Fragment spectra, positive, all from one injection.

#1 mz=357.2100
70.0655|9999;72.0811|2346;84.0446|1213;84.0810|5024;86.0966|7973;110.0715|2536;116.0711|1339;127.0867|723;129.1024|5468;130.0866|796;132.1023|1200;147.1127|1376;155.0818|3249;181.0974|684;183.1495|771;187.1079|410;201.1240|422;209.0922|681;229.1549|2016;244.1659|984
By mass alone: 155.0818 C7H11N2O2+, 147.1127 C6H15N2O2+, 132.1023 C6H14NO2+, 130.0866 C6H12NO2+, 127.0867 C6H11N2O+, 116.0711 C5H10NO2+, 110.0715 C5H8N3+, 86.0966 C5H12N+, 84.0810 C5H10N+, 84.0446 C4H6NO+, 72.0811 C4H10N+, 70.0655 C4H8N+. Commonly read as 110.0715 (histidine immonium), 86.0966 (leucine or isoleucine immonium), 84.0810 (lysine or pipecolate immonium), though other structures fit. RT 1.0 min.

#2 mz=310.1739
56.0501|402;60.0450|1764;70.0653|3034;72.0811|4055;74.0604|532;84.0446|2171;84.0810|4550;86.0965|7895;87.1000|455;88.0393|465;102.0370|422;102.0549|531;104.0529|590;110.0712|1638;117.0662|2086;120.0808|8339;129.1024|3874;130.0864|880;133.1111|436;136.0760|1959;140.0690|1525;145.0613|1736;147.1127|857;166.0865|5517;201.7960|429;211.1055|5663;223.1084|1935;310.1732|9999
C13H25N3NaO4+; most likely C13H25N3O4 as [M+Na]+. No structure assigned. RT 1.0 min.
Fragment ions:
- m/z 310.1732 C13H25N3NaO4+ precursor
- m/z 223.1084 C11H15N2O3+ (loss of C2H10NNaO)
- m/z 211.1055 C8H16N2NaO3+ (loss of C5H9NO)
- m/z 166.0865 C9H12NO2+
- m/z 147.1127 C6H15N2O2+
- m/z 145.0613 C5H9N2O3+
- m/z 140.0690 C5H11NNaO2+
- m/z 136.0760 C8H10NO+
- m/z 130.0864 C6H12NO2+
- m/z 120.0808 C8H10N+
- m/z 117.0662 C4H9N2O2+
- m/z 110.0712 C5H8N3+
- m/z 102.0549 C4H8NO2+
- m/z 88.0393 C3H6NO2+
- m/z 86.0965 C5H12N+
- m/z 84.0810 C5H10N+
- m/z 84.0446 C4H6NO+
- m/z 74.0604 C3H8NO+
- m/z 72.0811 C4H10N+
- m/z 70.0653 C4H8N+
- m/z 60.0450 C2H6NO+
- m/z 56.0501 C3H6N+

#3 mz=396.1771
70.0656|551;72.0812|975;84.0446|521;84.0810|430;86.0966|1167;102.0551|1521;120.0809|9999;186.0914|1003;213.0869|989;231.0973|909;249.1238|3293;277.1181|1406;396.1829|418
Tentatively Phe-Glu-Thr, CC(O)C(NC(=O)C(CCC(=O)O)NC(=O)C(N)Cc1ccccc1)C(=O)O or a related isomer (C18H25N3O7, [M+H]+). RT 1.0 min.
Candidates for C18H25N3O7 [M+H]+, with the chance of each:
- Phe-Glu-Thr, CC(O)C(NC(=O)C(CCC(=O)O)NC(=O)C(N)Cc1ccccc1)C(=O)O: 40%
- Glu-Phe-Thr, CC(O)C(NC(=O)C(Cc1ccccc1)NC(=O)C(N)CCC(=O)O)C(=O)O: 20%
- none of these: 40%
Fragment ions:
- m/z 277.1181 C14H17N2O4+
- m/z 249.1238 C13H17N2O3+
- m/z 231.0973 C9H15N2O5+
- m/z 213.0869 C9H13N2O4+
- m/z 186.0914 C12H12NO+
- m/z 120.0809 C8H10N+
- m/z 102.0551 C4H8NO2+
- m/z 86.0966 C5H12N+
- m/z 84.0810 C5H10N+
- m/z 84.0446 C4H6NO+
- m/z 72.0812 C4H10N+
- m/z 70.0656 C4H8N+

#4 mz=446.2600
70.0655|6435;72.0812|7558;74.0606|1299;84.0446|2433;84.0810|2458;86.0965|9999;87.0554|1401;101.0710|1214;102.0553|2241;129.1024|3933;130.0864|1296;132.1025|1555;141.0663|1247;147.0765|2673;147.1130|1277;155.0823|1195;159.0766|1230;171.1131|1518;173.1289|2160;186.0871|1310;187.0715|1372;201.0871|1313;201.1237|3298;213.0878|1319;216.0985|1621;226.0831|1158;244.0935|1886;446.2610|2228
C19H36N5O7+; most likely C19H35N5O7 as [M+H]+. No structure assigned. This scan alone may not settle the call. RT 1.0 min.
Candidates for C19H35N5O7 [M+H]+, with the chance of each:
- CC(C)CC(NC(=O)C(CO)NC(=O)C(CCC(N)=O)NC(=O)C(N)C(C)C)C(=O)O (in silico): 9%
- CCC(C)C(NC(=O)C(CO)NC(=O)C(CCC(N)=O)NC(=O)C(N)C(C)C)C(=O)O (in silico): 5%
- none of these: 86%
Fragment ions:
- m/z 446.2610 C19H36N5O7+ precursor
- m/z 244.0935 C9H14N3O5+
- m/z 226.0831 C9H12N3O4+
- m/z 216.0985 C8H14N3O4+
- m/z 213.0878 C9H13N2O4+
- m/z 201.1237 C9H17N2O3+
- m/z 201.0871 C8H13N2O4+
- m/z 187.0715 C7H11N2O4+
- m/z 186.0871 C7H12N3O3+
- m/z 173.1289 C8H17N2O2+
- m/z 171.1131 C8H15N2O2+
- m/z 159.0766 C6H11N2O3+
- m/z 155.0823 C7H11N2O2+
- m/z 147.1130 C6H15N2O2+
- m/z 147.0765 C5H11N2O3+
- m/z 141.0663 C6H9N2O2+
- m/z 132.1025 C6H14NO2+
- m/z 130.0864 C6H12NO2+
- m/z 102.0553 C4H8NO2+
- m/z 101.0710 C4H9N2O+
- m/z 87.0554 C3H7N2O+
- m/z 86.0965 C5H12N+
- m/z 84.0810 C5H10N+
- m/z 84.0446 C4H6NO+
- m/z 74.0606 C3H8NO+
- m/z 72.0812 C4H10N+
- m/z 70.0655 C4H8N+

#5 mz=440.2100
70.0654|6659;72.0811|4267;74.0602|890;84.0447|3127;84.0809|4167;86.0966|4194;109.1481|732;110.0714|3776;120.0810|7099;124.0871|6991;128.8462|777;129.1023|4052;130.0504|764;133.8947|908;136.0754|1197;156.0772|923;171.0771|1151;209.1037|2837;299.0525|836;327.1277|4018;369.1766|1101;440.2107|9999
By mass alone: 171.0771 C7H11N2O3+, 156.0772 C6H10N3O2+, 130.0504 C5H8NO3+, 124.0871 C6H10N3+, 120.0810 C8H10N+, 110.0714 C5H8N3+, 86.0966 C5H12N+, 84.0809 C5H10N+, 84.0447 C4H6NO+, 74.0602 C3H8NO+, 72.0811 C4H10N+, 70.0654 C4H8N+. Commonly read as 120.0810 (phenylalanine immonium), 110.0714 (histidine immonium), 86.0966 (leucine or isoleucine immonium), though other structures fit. RT 1.0 min.

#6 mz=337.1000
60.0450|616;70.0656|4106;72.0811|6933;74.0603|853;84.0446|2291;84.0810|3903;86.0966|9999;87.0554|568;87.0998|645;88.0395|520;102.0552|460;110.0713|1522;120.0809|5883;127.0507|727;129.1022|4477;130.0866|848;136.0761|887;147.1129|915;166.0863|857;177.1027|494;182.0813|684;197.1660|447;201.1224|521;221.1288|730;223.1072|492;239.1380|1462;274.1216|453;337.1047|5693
By mass alone: 147.1129 C6H15N2O2+, 136.0761 C8H10NO+, 130.0866 C6H12NO2+, 127.0507 C5H7N2O2+, 120.0809 C8H10N+, 110.0713 C5H8N3+, 88.0395 C3H6NO2+, 87.0554 C3H7N2O+, 86.0966 C5H12N+, 84.0810 C5H10N+, 84.0446 C4H6NO+, 74.0603 C3H8NO+, 72.0811 C4H10N+, 70.0656 C4H8N+, 60.0450 C2H6NO+. Commonly read as 120.0809 (phenylalanine immonium), 110.0713 (histidine immonium), 86.0966 (leucine or isoleucine immonium), though other structures fit. RT 1.0 min.

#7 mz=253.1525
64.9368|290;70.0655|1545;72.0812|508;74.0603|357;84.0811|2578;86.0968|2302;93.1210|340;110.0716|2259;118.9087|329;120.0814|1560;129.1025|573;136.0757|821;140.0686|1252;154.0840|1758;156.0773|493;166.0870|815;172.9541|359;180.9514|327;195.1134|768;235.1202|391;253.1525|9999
C11H22N2NaO3+; most likely C11H22N2O3 as [M+Na]+. No structure assigned. Likely class: Carboxylic acids and derivatives. RT 1.0 min.
Fragment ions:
- m/z 253.1525 C11H22N2NaO3+ precursor
- m/z 166.0870 C9H12NO2+ (loss of C2H10NNaO)
- m/z 154.0840 C6H13NNaO2+ (loss of C5H9NO)
- m/z 140.0686 C5H11NNaO2+
- m/z 136.0757 C8H10NO+
- m/z 120.0814 C8H10N+
- m/z 86.0968 C5H12N+
- m/z 84.0811 C5H10N+
- m/z 74.0603 C3H8NO+
- m/z 72.0812 C4H10N+
- m/z 70.0655 C4H8N+

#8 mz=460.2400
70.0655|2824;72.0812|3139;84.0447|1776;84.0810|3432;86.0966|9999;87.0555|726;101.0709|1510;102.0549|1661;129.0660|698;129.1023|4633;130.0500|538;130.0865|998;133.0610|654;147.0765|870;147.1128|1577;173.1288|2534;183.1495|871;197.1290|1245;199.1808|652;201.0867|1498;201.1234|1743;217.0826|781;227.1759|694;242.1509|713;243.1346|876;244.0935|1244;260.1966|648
C19H34N5O8+; most likely C19H33N5O8 as [M+H]+. No structure assigned. RT 1.0 min.
Fragment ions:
- m/z 260.1966 C12H26N3O3+
- m/z 244.0935 C9H14N3O5+
- m/z 243.1346 C11H19N2O4+
- m/z 242.1509 C11H20N3O3+
- m/z 227.1759 C12H23N2O2+
- m/z 217.0826 C8H13N2O5+
- m/z 201.1234 C9H17N2O3+
- m/z 201.0867 C8H13N2O4+
- m/z 199.1808 C11H23N2O+
- m/z 197.1290 C10H17N2O2+
- m/z 183.1495 C10H19N2O+
- m/z 173.1288 C8H17N2O2+
- m/z 147.1128 C6H15N2O2+
- m/z 147.0765 C5H11N2O3+
- m/z 133.0610 C4H9N2O3+
- m/z 130.0865 C6H12NO2+
- m/z 130.0500 C5H8NO3+
- m/z 129.0660 C5H9N2O2+
- m/z 102.0549 C4H8NO2+
- m/z 101.0709 C4H9N2O+
- m/z 87.0555 C3H7N2O+
- m/z 86.0966 C5H12N+
- m/z 84.0810 C5H10N+
- m/z 84.0447 C4H6NO+
- m/z 72.0812 C4H10N+
- m/z 70.0655 C4H8N+

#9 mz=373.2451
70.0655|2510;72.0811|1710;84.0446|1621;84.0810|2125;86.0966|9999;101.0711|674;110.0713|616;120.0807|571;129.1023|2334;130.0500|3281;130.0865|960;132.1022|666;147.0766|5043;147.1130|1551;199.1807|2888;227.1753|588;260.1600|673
Tentatively Ile-Ile-Gln, CCC(C)C(N)C(=O)NC(C(=O)NC(CCC(N)=O)C(=O)O)C(C)CC or a related isomer (C17H32N4O5, [M+H]+). RT 1.0 min.
Candidates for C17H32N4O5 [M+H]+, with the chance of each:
- Ile-Ile-Gln, CCC(C)C(N)C(=O)NC(C(=O)NC(CCC(N)=O)C(=O)O)C(C)CC: 16%
- Ile-Leu-Gln, CCC(C)C(N)C(=O)NC(CC(C)C)C(=O)NC(CCC(N)=O)C(=O)O: 5%
- Leu-Ile-Gln, CCC(C)C(NC(=O)C(N)CC(C)C)C(=O)NC(CCC(N)=O)C(=O)O: 4%
- Leu-Leu-Gln, CC(C)CC(N)C(=O)NC(CC(C)C)C(=O)NC(CCC(N)=O)C(=O)O: 4%
- none of these: 71%
Fragment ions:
- m/z 260.1600 C11H22N3O4+
- m/z 227.1753 C12H23N2O2+
- m/z 199.1807 C11H23N2O+
- m/z 147.1130 C6H15N2O2+
- m/z 147.0766 C5H11N2O3+
- m/z 132.1022 C6H14NO2+
- m/z 130.0865 C6H12NO2+
- m/z 130.0500 C5H8NO3+
- m/z 120.0807 C8H10N+
- m/z 110.0713 C5H8N3+
- m/z 101.0711 C4H9N2O+
- m/z 86.0966 C5H12N+
- m/z 84.0810 C5H10N+
- m/z 84.0446 C4H6NO+
- m/z 72.0811 C4H10N+
- m/z 70.0655 C4H8N+

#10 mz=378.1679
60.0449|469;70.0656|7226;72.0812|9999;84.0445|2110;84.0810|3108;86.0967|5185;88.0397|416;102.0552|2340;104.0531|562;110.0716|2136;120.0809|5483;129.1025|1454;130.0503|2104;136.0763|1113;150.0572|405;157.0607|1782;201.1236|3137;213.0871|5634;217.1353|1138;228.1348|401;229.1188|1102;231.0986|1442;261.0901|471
Best ion formula, uncertain: C15H28N3O6S+. RT 1.1 min.
Fragment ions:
- m/z 261.0901 C10H17N2O4S+
- m/z 231.0986 C9H15N2O5+
- m/z 229.1188 C10H17N2O4+
- m/z 228.1348 C10H18N3O3+
- m/z 213.0871 C9H13N2O4+
- m/z 201.1236 C9H17N2O3+
- m/z 157.0607 C6H9N2O3+
- m/z 136.0763 C8H10NO+
- m/z 130.0503 C5H8NO3+
- m/z 120.0809 C8H10N+
- m/z 110.0716 C5H8N3+
- m/z 104.0531 C4H10NS+
- m/z 102.0552 C4H8NO2+
- m/z 88.0397 C3H6NO2+
- m/z 86.0967 C5H12N+
- m/z 84.0810 C5H10N+
- m/z 84.0445 C4H6NO+
- m/z 72.0812 C4H10N+
- m/z 70.0656 C4H8N+
- m/z 60.0449 C2H6NO+

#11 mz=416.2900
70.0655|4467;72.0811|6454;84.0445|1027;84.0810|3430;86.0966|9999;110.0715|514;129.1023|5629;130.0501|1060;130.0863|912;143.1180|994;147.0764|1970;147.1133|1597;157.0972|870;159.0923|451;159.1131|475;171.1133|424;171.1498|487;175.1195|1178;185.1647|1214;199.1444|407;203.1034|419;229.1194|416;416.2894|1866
By mass alone: 157.0972 C7H13N2O2+, 147.1133 C6H15N2O2+, 147.0764 C5H11N2O3+, 143.1180 C7H15N2O+, 130.0863 C6H12NO2+, 130.0501 C5H8NO3+, 110.0715 C5H8N3+, 86.0966 C5H12N+, 84.0810 C5H10N+, 84.0445 C4H6NO+, 72.0811 C4H10N+, 70.0655 C4H8N+. Commonly read as 86.0966 (leucine or isoleucine immonium), 84.0810 (lysine or pipecolate immonium), 70.0655 (proline immonium), though other structures fit. Formula candidates: C24H38N3O3+, score 0.27. RT 1.1 min.

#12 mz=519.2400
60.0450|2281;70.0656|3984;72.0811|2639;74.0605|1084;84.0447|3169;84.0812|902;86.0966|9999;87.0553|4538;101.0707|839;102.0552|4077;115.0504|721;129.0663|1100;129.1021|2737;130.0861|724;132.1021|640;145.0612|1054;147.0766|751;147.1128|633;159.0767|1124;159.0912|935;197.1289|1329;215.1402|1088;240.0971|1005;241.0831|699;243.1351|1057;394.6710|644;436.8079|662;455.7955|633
Best ion formula, uncertain: C23H36N4NaO8+. This ion alone may not settle the call. RT 1.1 min.
Fragment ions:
- m/z 197.1289 C10H17N2O2+
- m/z 159.0912 C10H11N2+
- m/z 159.0767 C6H11N2O3+
- m/z 147.1128 C6H15N2O2+
- m/z 147.0766 C5H11N2O3+
- m/z 145.0612 C5H9N2O3+
- m/z 132.1021 C6H14NO2+
- m/z 130.0861 C6H12NO2+
- m/z 129.0663 C5H9N2O2+
- m/z 115.0504 C4H7N2O2+
- m/z 102.0552 C4H8NO2+
- m/z 101.0707 C4H9N2O+
- m/z 87.0553 C3H7N2O+
- m/z 86.0966 C5H12N+
- m/z 84.0812 C5H10N+
- m/z 84.0447 C4H6NO+
- m/z 74.0605 C3H8NO+
- m/z 72.0811 C4H10N+
- m/z 70.0656 C4H8N+
- m/z 60.0450 C2H6NO+

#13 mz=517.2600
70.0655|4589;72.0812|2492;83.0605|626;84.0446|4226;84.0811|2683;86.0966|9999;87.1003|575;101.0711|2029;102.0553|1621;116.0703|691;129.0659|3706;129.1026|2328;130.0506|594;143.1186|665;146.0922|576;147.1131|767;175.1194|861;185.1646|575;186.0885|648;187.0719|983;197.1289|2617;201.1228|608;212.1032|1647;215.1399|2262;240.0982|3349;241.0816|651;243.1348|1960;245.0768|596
By mass alone: 147.1131 C6H15N2O2+, 146.0922 C5H12N3O2+, 143.1186 C7H15N2O+, 130.0506 C5H8NO3+, 129.0659 C5H9N2O2+, 116.0703 C5H10NO2+, 102.0553 C4H8NO2+, 101.0711 C4H9N2O+, 86.0966 C5H12N+, 84.0811 C5H10N+, 84.0446 C4H6NO+, 83.0605 C4H7N2+, 72.0812 C4H10N+, 70.0655 C4H8N+. Commonly read as 86.0966 (leucine or isoleucine immonium), 84.0811 (lysine or pipecolate immonium), 84.0446 (glutamate or glutamine fragment), though other structures fit. RT 1.1 min.

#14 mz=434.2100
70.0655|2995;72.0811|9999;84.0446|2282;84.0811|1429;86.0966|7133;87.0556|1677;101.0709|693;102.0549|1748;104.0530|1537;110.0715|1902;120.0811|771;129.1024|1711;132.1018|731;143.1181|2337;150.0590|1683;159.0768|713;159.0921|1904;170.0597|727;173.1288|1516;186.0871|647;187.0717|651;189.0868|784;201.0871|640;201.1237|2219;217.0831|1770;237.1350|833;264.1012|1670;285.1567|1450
By mass alone: 173.1288 C8H17N2O2+, 159.0921 C10H11N2+, 159.0768 C6H11N2O3+, 143.1181 C7H15N2O+, 120.0811 C8H10N+, 110.0715 C5H8N3+, 102.0549 C4H8NO2+, 101.0709 C4H9N2O+, 87.0556 C3H7N2O+, 86.0966 C5H12N+, 84.0811 C5H10N+, 84.0446 C4H6NO+, 72.0811 C4H10N+, 70.0655 C4H8N+. Commonly read as 159.0921 (tryptophan immonium), 110.0715 (histidine immonium), 86.0966 (leucine or isoleucine immonium), though other structures fit. RT 1.1 min.

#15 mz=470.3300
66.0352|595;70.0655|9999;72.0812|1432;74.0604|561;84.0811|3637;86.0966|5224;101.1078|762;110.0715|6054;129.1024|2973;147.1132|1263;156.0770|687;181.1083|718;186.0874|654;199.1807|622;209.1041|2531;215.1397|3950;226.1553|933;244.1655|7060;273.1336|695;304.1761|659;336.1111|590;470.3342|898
By mass alone: 156.0770 C6H10N3O2+, 147.1132 C6H15N2O2+, 110.0715 C5H8N3+, 101.1078 C5H13N2+, 86.0966 C5H12N+, 84.0811 C5H10N+, 74.0604 C3H8NO+, 72.0812 C4H10N+, 70.0655 C4H8N+. Commonly read as 110.0715 (histidine immonium), 86.0966 (leucine or isoleucine immonium), 84.0811 (lysine or pipecolate immonium), though other structures fit. RT 1.1 min.

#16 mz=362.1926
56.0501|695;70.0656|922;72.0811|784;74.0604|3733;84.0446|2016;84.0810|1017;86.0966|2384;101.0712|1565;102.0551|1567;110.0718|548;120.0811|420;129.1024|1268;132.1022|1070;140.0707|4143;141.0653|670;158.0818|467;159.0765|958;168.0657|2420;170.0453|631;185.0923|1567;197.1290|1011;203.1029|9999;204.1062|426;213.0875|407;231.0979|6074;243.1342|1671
Tentatively Thr-Glu-Ile, CCC(C)C(NC(=O)C(CCC(=O)O)NC(=O)C(N)C(C)O)C(=O)O or a related isomer (C15H27N3O7, [M+H]+). Likely class: Polypeptides. RT 1.1 min.
Candidates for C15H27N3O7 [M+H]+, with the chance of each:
- Thr-Glu-Leu, CC(C)CC(NC(=O)C(CCC(=O)O)NC(=O)C(N)C(C)O)C(=O)O: 25%
- Thr-Glu-Ile, CCC(C)C(NC(=O)C(CCC(=O)O)NC(=O)C(N)C(C)O)C(=O)O: 9%
- none of these: 66%
Fragment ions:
- m/z 243.1342 C11H19N2O4+
- m/z 231.0979 C9H15N2O5+
- m/z 213.0875 C9H13N2O4+
- m/z 203.1029 C8H15N2O4+
- m/z 197.1290 C10H17N2O2+
- m/z 185.0923 C8H13N2O3+
- m/z 170.0453 C7H8NO4+
- m/z 168.0657 C8H10NO3+
- m/z 159.0765 C6H11N2O3+
- m/z 158.0818 C7H12NO3+
- m/z 141.0653 C6H9N2O2+
- m/z 140.0707 C7H10NO2+
- m/z 132.1022 C6H14NO2+
- m/z 120.0811 C8H10N+
- m/z 110.0718 C5H8N3+
- m/z 102.0551 C4H8NO2+
- m/z 101.0712 C4H9N2O+
- m/z 86.0966 C5H12N+
- m/z 84.0810 C5H10N+
- m/z 84.0446 C4H6NO+
- m/z 74.0604 C3H8NO+
- m/z 72.0811 C4H10N+
- m/z 70.0656 C4H8N+
- m/z 56.0501 C3H6N+

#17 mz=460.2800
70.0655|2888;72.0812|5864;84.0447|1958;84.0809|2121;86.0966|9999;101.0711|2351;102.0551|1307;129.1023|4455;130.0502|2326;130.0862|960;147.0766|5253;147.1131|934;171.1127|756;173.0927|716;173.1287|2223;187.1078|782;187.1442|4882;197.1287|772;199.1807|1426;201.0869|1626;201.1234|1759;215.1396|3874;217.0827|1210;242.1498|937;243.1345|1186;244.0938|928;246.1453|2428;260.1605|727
Best ion formula, uncertain: C21H44NNaO6P+. This spectrum alone may not be enough to confirm it. RT 1.1 min.

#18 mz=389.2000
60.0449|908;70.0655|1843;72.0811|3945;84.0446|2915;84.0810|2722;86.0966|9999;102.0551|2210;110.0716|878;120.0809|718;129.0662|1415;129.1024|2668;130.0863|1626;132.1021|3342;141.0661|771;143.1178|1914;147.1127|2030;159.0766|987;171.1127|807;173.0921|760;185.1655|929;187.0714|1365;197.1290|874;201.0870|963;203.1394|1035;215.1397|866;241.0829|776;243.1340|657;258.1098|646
By mass alone: 173.0921 C7H13N2O3+, 159.0766 C6H11N2O3+, 147.1127 C6H15N2O2+, 141.0661 C6H9N2O2+, 132.1021 C6H14NO2+, 130.0863 C6H12NO2+, 129.0662 C5H9N2O2+, 120.0809 C8H10N+, 110.0716 C5H8N3+, 102.0551 C4H8NO2+, 86.0966 C5H12N+, 84.0810 C5H10N+, 84.0446 C4H6NO+, 72.0811 C4H10N+, 70.0655 C4H8N+, 60.0449 C2H6NO+. Commonly read as 86.0966 (leucine or isoleucine immonium), 84.0810 (lysine or pipecolate immonium), 84.0446 (glutamate or glutamine fragment), though other structures fit. RT 1.1 min.

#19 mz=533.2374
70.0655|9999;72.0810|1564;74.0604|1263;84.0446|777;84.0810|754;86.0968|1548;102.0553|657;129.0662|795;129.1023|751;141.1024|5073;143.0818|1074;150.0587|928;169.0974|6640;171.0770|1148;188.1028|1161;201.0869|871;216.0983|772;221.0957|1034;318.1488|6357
C21H37N6O8S+; most likely C21H36N6O8S as [M+H]+. No structure assigned. RT 1.1 min.
Candidates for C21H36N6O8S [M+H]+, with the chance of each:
- CSCCC(NC(=O)C(C)NC(=O)C1CCCN1C(=O)C(NC(=O)C(N)CC(N)=O)C(C)O)C(=O)O (in silico): 11%
- none of these: 89%
Fragment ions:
- m/z 318.1488 C13H24N3O4S+
- m/z 216.0983 C8H14N3O4+
- m/z 201.0869 C8H13N2O4+
- m/z 188.1028 C7H14N3O3+
- m/z 171.0770 C7H11N2O3+
- m/z 169.0974 C8H13N2O2+
- m/z 150.0587 C5H12NO2S+
- m/z 143.0818 C6H11N2O2+
- m/z 141.1024 C7H13N2O+
- m/z 129.0662 C5H9N2O2+
- m/z 102.0553 C4H8NO2+
- m/z 86.0968 C5H12N+
- m/z 84.0810 C5H10N+
- m/z 84.0446 C4H6NO+
- m/z 74.0604 C3H8NO+
- m/z 72.0810 C4H10N+
- m/z 70.0655 C4H8N+

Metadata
Sample origin: Mus musculus
Mass spectrometer: Q Exactive
Study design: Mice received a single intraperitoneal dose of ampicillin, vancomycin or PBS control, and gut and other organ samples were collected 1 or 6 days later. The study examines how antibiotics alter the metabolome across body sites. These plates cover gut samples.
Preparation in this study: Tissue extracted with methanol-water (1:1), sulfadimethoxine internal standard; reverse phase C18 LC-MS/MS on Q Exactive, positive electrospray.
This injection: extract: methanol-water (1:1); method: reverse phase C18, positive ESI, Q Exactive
Data set: ABX 3D Mouse Plates 1-16
Repository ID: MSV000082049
